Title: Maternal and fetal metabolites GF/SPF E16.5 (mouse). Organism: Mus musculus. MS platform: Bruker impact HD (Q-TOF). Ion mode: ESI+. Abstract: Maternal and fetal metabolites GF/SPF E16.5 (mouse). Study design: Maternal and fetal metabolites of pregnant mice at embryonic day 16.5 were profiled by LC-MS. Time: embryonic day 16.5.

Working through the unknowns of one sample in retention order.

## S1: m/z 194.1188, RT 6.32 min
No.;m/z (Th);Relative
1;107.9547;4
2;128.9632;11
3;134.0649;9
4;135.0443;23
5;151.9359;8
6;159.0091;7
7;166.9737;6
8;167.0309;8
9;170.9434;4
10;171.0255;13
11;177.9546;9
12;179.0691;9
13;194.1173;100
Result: Ion formula probably C11H16NO2+. A better scan would help confirm this.

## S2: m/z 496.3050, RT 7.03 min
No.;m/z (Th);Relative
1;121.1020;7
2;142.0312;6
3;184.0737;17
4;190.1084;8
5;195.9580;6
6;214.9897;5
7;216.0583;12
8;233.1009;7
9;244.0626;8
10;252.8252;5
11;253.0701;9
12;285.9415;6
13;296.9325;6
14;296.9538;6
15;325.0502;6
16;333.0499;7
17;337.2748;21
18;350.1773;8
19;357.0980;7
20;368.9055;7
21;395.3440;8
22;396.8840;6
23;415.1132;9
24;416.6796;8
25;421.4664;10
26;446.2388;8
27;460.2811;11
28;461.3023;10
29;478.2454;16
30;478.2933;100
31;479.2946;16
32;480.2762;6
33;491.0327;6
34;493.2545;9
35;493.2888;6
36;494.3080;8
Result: Neutral losses: H2O to 478.2933, 2 H2O to 460.2811.

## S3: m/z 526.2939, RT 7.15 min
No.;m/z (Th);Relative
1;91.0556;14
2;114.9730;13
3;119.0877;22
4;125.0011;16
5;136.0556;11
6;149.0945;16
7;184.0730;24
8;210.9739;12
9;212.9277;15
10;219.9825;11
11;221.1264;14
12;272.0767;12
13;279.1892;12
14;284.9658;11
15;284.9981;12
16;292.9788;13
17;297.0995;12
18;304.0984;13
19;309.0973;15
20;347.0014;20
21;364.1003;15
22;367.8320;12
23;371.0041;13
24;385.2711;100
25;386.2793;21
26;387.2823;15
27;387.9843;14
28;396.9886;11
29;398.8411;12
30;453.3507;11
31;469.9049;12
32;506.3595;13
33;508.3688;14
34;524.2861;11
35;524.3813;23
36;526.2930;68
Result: Ion formula probably C27H45NO7P+. Some main peaks are unassigned, so the spectrum may be mixed.
